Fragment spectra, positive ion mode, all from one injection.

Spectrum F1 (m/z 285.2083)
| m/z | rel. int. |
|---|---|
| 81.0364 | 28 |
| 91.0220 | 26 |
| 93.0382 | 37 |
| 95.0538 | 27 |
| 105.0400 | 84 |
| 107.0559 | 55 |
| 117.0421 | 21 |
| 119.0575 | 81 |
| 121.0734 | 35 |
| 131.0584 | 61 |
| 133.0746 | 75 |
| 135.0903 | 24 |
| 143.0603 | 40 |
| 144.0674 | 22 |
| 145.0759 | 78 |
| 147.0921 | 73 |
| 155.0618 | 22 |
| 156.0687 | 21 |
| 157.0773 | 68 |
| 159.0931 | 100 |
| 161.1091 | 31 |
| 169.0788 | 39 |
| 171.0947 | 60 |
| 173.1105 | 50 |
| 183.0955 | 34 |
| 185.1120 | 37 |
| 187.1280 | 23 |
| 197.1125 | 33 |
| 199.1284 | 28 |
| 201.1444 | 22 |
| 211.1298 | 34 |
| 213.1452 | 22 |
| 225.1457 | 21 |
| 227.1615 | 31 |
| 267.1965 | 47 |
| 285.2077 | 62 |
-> Mass differences fit H2O to 267.1965. Small ions: 143.0603 C9H7N2+. Formula: undetermined. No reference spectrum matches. Elutes at 5.0 min.

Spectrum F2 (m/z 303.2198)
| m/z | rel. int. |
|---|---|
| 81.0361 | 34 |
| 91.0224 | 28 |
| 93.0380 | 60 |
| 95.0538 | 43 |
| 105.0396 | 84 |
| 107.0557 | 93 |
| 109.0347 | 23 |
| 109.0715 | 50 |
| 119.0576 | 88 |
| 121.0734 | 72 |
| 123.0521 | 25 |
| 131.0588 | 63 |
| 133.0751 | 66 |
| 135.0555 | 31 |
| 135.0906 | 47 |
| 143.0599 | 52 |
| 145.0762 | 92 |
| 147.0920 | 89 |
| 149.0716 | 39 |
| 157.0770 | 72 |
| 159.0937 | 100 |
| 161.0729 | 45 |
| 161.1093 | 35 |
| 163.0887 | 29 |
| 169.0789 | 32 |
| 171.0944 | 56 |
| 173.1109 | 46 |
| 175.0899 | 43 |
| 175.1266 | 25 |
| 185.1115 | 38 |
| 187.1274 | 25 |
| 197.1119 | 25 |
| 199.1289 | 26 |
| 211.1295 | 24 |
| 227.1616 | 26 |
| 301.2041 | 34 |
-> Formula: undetermined. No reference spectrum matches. Elutes at 5.1 min.

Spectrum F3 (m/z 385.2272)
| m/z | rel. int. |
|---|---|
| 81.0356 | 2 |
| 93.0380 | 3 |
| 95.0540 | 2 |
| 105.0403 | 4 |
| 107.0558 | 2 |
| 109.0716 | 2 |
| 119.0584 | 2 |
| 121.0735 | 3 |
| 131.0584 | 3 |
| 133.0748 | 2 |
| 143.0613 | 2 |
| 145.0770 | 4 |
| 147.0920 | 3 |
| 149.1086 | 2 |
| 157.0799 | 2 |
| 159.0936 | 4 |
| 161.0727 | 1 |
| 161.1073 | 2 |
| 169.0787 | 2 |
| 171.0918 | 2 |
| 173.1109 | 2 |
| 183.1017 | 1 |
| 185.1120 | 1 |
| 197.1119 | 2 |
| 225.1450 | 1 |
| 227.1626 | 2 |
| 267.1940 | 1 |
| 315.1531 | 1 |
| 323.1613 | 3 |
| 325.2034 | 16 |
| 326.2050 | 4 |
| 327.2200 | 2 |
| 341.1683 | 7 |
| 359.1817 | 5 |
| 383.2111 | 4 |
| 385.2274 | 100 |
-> Small ions: 171.0918 C11H11N2+, 161.1073 C10H13N2+. Formula: undetermined. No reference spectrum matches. Elutes at 5.1 min.

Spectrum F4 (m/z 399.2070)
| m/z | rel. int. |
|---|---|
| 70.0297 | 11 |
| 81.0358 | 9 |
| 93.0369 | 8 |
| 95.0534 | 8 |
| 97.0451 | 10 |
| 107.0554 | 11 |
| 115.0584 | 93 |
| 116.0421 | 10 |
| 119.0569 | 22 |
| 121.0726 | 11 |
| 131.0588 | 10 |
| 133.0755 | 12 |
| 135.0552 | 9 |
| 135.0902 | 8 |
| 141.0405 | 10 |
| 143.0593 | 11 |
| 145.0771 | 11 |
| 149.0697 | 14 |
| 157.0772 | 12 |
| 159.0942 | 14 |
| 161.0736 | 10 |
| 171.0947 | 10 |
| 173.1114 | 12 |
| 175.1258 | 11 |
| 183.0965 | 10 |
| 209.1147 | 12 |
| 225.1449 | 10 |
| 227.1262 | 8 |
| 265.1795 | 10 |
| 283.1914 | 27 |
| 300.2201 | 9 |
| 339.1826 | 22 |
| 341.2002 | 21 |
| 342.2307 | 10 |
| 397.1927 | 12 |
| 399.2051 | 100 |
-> Small ions: 133.0755 C8H9N2+. Formula: undetermined. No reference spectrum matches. Elutes at 5.1 min.

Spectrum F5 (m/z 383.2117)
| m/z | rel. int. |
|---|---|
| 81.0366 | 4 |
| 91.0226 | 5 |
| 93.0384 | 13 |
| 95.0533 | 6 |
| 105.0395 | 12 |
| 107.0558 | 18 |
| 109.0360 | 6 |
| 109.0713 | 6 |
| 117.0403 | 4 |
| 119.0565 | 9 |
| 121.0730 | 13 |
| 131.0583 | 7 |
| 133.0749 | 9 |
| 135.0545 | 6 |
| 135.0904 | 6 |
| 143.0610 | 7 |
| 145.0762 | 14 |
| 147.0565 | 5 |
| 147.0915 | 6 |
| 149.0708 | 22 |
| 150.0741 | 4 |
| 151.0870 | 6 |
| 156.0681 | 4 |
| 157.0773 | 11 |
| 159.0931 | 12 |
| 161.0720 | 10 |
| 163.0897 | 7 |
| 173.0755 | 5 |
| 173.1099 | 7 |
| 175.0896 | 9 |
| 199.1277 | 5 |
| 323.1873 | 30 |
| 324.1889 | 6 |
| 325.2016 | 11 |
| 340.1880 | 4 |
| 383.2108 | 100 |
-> Small ions: 151.0870 C8H11N2O+, 143.0610 C9H7N2+. Formula: undetermined. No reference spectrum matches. Elutes at 5.2 min.

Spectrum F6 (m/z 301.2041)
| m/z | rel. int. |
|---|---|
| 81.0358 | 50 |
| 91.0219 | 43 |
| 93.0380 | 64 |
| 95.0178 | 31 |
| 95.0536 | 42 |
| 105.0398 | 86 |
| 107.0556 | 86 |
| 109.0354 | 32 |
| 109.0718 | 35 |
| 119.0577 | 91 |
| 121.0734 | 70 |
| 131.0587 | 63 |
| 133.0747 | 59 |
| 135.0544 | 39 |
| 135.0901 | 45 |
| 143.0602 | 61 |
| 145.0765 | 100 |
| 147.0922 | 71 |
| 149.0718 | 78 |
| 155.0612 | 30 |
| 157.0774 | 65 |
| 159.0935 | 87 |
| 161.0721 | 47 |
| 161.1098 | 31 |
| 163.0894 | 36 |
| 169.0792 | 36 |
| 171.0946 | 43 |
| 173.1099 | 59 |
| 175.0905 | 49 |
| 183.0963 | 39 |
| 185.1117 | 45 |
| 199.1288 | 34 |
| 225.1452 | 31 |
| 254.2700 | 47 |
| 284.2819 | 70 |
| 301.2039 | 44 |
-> Small ions: 143.0602 C9H7N2+. Formula: undetermined. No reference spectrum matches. Elutes at 5.2 min.

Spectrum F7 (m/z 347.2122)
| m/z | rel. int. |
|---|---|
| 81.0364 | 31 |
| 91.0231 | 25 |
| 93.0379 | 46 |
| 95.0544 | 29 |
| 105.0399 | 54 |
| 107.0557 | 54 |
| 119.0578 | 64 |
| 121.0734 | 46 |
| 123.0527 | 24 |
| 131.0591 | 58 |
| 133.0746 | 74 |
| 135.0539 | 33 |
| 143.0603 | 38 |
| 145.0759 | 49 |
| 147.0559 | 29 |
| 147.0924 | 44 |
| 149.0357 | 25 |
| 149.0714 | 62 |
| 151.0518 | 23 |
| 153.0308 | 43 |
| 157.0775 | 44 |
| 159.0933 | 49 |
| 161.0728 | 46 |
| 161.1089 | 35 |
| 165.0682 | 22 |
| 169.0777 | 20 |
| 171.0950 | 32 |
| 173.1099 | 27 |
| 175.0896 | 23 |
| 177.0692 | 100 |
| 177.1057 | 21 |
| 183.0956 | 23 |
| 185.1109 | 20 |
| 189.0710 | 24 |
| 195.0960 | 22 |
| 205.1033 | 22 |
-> Small ions: 143.0603 C9H7N2+. Formula: undetermined. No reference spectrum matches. Elutes at 5.2 min.

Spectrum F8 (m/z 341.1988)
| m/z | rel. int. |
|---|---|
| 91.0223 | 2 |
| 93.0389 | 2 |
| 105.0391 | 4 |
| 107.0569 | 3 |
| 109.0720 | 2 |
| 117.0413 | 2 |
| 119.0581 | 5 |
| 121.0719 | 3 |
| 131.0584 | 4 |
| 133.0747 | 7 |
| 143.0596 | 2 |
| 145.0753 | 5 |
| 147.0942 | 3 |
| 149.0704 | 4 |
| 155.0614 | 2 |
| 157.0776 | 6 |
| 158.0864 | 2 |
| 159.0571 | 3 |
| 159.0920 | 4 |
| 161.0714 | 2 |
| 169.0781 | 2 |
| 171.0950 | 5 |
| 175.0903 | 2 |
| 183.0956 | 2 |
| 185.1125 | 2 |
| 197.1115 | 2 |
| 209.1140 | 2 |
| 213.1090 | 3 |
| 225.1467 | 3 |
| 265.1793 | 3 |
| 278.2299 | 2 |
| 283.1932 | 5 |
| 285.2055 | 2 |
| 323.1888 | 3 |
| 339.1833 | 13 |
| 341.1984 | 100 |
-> Mass differences fit H2O to 323.1888. Formula: undetermined. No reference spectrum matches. Elutes at 5.2 min.

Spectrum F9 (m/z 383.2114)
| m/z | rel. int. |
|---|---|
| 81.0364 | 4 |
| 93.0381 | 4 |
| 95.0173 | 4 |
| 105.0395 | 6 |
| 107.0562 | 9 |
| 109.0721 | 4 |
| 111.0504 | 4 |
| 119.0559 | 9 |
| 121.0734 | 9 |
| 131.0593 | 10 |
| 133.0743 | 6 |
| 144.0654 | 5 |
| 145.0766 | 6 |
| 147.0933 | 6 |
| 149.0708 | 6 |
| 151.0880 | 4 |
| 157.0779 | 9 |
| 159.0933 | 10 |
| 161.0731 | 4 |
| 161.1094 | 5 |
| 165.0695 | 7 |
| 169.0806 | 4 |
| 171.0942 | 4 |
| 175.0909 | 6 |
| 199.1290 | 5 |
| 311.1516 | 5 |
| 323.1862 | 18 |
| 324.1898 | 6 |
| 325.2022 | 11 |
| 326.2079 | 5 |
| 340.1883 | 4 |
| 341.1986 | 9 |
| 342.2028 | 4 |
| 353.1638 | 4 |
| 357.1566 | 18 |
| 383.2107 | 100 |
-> Small ions: 144.0654 C6H10NO3+. Formula: undetermined. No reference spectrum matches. Elutes at 5.2 min.

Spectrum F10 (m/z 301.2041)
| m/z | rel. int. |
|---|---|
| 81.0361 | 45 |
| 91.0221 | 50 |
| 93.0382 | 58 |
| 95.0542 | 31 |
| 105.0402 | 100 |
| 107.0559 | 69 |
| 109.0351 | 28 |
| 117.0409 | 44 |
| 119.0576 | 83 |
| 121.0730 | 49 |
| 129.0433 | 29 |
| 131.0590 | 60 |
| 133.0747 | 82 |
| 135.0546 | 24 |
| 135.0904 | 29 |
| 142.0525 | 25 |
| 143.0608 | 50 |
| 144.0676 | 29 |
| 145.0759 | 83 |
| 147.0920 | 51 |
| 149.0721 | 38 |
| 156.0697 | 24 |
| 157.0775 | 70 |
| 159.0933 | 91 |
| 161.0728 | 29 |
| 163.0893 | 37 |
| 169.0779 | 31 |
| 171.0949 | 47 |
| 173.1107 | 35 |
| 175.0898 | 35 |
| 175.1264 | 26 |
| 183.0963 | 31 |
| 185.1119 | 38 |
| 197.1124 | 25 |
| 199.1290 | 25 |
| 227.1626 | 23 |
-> Small ions: 143.0608 C9H7N2+. Formula: undetermined. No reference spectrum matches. Elutes at 5.2 min.

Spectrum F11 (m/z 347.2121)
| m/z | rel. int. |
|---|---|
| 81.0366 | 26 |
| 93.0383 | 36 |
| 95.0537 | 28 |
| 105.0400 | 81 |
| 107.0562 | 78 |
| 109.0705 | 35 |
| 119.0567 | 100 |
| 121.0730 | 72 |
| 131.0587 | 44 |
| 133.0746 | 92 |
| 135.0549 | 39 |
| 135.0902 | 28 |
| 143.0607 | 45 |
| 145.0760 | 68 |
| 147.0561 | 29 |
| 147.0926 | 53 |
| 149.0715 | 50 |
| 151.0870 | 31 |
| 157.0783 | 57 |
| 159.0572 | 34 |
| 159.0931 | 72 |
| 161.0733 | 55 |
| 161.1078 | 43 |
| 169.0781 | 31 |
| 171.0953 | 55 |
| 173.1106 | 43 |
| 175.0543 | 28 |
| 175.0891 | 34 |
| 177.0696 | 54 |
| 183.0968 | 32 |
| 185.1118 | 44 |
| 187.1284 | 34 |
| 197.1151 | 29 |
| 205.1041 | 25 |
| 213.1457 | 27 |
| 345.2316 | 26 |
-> Small ions: 161.1078 C10H13N2+, 151.0870 C8H11N2O+, 143.0607 C9H7N2+. Formula: undetermined. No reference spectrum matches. Elutes at 5.3 min.

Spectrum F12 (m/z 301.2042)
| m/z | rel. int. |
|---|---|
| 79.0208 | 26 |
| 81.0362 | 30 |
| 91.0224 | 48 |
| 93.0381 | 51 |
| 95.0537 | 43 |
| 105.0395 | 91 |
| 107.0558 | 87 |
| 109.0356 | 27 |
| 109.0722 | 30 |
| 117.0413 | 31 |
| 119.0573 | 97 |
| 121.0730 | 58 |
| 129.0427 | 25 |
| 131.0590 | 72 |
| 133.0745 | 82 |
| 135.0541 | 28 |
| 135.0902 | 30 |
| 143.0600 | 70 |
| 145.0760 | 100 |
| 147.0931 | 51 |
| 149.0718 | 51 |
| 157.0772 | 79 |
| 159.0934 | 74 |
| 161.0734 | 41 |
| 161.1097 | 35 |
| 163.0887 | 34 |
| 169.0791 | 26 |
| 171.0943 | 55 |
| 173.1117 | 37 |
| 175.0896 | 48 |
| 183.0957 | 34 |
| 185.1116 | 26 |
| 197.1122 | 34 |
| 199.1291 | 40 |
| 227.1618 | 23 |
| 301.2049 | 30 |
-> Formula: undetermined. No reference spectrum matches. Elutes at 5.3 min.

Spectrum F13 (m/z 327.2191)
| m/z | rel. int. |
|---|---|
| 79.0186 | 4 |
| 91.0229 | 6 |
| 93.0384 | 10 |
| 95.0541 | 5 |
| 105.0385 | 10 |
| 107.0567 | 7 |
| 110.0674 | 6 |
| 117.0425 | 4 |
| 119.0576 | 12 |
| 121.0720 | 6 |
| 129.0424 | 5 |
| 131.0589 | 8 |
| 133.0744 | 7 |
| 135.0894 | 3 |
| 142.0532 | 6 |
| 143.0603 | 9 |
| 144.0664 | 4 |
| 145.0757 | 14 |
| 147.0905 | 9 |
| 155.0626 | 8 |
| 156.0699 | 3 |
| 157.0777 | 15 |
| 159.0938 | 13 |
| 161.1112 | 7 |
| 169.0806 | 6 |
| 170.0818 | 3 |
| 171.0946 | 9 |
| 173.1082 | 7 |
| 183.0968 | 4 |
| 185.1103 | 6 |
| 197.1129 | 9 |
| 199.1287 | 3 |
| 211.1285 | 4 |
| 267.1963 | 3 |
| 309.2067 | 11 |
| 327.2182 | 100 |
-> Mass differences fit C2H4O2 to 267.1963. Small ions: 143.0603 C9H7N2+. Formula: undetermined. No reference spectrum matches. Elutes at 5.3 min.

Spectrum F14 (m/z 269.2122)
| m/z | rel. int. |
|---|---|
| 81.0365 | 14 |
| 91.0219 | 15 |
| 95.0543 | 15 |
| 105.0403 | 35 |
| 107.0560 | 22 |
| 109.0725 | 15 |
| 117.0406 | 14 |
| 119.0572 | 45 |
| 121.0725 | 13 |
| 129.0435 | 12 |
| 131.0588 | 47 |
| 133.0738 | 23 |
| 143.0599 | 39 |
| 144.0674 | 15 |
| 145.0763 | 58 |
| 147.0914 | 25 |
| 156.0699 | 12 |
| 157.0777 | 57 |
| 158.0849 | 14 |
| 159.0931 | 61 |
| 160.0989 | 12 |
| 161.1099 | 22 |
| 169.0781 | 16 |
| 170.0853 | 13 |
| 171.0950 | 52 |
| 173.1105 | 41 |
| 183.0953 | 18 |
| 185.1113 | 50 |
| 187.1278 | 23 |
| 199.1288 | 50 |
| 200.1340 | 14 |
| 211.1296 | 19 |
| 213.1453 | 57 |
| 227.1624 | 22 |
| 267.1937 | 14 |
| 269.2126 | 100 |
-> Formula: undetermined. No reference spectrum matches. Elutes at 5.4 min.

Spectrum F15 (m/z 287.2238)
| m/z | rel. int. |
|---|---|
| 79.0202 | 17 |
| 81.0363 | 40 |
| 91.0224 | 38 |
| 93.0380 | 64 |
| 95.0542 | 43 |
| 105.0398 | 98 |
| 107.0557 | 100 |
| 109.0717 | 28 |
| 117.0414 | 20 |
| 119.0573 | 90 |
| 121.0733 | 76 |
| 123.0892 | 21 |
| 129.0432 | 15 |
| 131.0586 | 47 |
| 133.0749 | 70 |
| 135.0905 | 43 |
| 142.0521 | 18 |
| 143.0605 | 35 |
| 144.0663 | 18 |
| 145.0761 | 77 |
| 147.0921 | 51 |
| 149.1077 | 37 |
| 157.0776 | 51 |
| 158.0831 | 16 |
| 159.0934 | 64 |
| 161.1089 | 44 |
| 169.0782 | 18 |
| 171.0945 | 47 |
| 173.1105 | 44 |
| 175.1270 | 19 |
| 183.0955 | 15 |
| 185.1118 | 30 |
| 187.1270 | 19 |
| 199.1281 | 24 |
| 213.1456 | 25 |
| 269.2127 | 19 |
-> Mass differences fit H2O to 269.2127. Small ions: 149.1077 C9H13N2+, 143.0605 C9H7N2+. Formula: undetermined. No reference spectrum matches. Elutes at 5.4 min.

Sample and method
Species: Sarcophyton glaucum
Acquired on: maXis
Study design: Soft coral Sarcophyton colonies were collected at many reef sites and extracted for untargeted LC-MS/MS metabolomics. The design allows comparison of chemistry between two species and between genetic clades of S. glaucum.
Sample metadata: latitude and longitude as deposited: 7.31 N, 134.52 E; method: C18 reverse phase, ESI positive, maXis; extract: dichloromethane-methanol (1:1); genotype: clade D; material: soft coral tissue, dried
Data set: Sarcophyton coral samples from Palau
